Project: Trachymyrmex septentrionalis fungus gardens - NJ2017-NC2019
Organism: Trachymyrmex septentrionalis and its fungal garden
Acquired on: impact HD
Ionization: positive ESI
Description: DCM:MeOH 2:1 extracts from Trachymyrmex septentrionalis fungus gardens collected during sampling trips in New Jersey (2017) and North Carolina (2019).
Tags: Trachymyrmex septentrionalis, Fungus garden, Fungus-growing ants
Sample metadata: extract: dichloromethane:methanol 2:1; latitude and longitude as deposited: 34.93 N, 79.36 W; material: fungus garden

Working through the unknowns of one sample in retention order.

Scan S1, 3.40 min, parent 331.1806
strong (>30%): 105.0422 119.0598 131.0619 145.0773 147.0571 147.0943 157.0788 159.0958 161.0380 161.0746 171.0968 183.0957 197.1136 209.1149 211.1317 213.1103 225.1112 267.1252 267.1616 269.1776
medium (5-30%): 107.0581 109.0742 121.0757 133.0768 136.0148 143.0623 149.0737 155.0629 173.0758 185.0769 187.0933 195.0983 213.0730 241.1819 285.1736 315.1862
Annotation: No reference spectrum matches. No confident formula. Neutral losses: CH2O2 to 285.1736. Low-mass fragments fit 121.0757 C7H9N2+.

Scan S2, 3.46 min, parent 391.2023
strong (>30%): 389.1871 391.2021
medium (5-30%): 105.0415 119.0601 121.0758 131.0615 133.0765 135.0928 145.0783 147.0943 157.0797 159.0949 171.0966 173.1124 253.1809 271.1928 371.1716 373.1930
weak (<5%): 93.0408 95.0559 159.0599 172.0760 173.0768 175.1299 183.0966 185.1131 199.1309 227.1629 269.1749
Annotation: Tentative composition C24H27N2O3+. This scan alone may not settle the call.

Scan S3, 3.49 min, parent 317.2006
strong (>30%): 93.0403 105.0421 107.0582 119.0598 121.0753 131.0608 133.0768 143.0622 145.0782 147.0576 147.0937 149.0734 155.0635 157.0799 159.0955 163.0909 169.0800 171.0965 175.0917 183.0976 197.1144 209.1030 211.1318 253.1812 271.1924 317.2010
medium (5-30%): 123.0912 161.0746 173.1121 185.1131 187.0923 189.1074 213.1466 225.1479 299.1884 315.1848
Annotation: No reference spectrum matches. No confident formula. Neutral losses: H2O to 299.1884. Low-mass fragments fit 123.0912 C7H11N2+.

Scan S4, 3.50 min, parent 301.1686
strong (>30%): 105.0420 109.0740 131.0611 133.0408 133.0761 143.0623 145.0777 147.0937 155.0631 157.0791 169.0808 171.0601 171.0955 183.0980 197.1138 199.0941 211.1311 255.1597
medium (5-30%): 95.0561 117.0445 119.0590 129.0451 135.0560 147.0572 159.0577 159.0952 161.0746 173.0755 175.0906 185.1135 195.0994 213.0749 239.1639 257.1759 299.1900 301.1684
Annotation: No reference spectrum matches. No confident formula. Low-mass fragments fit 129.0451 C8H5N2+, 117.0445 C7H5N2+.

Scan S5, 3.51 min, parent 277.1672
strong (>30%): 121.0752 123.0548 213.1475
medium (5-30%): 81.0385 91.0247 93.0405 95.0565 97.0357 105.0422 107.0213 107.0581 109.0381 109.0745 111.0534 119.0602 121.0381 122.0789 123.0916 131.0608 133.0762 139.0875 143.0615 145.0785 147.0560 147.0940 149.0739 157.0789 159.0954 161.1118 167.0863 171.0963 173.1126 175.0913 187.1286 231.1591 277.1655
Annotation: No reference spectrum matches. No confident formula. Low-mass fragments fit 123.0916 C7H11N2+, 119.0602 C7H7N2+.

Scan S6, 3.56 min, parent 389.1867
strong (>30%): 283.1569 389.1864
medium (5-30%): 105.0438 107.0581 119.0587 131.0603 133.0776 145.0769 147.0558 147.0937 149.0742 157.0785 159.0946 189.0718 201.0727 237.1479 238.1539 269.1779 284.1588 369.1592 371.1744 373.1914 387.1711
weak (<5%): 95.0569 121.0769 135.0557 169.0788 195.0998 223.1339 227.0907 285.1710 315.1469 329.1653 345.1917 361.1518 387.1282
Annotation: Tentative composition C24H25N2O3+. This scan alone may not settle the call.

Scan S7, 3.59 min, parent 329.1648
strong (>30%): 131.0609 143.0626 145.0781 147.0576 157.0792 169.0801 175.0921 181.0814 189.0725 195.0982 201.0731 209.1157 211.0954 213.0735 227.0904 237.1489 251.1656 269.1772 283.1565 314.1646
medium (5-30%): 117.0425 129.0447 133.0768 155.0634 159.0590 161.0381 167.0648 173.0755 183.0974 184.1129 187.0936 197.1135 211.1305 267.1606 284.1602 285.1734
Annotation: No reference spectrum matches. No confident formula. Neutral losses: CO2 to 285.1734. Low-mass fragments fit 129.0447 C8H5N2+.

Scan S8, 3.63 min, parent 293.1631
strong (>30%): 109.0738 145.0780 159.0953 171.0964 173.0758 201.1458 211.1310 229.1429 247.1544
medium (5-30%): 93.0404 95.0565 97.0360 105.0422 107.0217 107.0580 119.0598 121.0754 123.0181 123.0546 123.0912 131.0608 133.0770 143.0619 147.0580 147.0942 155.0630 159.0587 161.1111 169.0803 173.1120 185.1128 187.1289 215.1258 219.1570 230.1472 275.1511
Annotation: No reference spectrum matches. No confident formula. Neutral losses: H2O to 275.1511. Low-mass fragments fit 123.0912 C7H11N2+.

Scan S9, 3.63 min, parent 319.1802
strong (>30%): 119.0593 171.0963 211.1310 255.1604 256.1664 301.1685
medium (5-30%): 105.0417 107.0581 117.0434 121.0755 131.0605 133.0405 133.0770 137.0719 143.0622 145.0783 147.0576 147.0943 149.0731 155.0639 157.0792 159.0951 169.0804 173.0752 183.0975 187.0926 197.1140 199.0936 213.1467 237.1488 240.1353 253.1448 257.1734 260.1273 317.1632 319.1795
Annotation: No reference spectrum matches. No confident formula. Neutral losses: H2O to 301.1685.

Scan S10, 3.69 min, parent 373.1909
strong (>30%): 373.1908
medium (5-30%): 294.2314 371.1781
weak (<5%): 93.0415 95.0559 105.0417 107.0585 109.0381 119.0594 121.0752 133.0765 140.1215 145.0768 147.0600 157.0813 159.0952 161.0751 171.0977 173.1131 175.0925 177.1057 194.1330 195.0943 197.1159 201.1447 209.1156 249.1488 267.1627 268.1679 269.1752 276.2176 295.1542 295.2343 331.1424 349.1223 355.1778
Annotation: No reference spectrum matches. No confident formula. Neutral losses: C3H6 to 331.1424.

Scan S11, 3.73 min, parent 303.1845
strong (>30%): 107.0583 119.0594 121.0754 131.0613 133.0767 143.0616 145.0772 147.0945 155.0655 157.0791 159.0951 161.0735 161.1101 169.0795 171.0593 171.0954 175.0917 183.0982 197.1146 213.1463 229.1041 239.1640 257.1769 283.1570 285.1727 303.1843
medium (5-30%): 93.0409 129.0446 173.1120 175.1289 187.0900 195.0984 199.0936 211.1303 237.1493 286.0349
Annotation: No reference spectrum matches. No confident formula. Neutral losses: H2O to 285.1727. Low-mass fragments fit 129.0446 C8H5N2+.

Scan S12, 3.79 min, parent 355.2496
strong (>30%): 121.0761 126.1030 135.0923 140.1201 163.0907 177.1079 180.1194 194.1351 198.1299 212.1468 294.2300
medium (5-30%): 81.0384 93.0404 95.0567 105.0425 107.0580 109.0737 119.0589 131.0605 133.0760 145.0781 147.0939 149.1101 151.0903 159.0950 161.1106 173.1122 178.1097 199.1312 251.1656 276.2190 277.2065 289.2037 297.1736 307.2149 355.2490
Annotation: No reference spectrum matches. No confident formula. Low-mass fragments fit 126.1030 C6H12N3+, 121.0761 C7H9N2+.

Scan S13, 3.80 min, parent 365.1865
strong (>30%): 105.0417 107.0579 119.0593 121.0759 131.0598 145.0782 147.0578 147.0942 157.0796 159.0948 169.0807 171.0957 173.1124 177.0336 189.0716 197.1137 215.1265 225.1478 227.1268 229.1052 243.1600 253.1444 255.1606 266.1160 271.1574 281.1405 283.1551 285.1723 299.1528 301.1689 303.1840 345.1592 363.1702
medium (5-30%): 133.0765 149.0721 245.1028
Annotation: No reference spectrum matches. No confident formula. Neutral losses: CH2O2 + H2O to 301.1689. Low-mass fragments fit 121.0759 C7H9N2+.

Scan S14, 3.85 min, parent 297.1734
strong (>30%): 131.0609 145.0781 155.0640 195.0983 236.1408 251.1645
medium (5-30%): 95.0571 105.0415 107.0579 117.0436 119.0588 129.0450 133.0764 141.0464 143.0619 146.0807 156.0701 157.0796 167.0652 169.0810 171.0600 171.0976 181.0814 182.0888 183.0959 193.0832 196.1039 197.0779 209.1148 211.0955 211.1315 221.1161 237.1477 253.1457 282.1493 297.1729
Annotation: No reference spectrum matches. No confident formula.

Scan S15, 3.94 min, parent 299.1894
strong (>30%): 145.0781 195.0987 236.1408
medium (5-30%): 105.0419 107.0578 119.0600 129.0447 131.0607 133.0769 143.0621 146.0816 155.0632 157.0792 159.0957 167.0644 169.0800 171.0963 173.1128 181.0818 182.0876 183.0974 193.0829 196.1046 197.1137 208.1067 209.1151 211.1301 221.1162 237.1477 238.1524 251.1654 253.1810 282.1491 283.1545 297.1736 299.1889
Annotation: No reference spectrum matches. No confident formula.
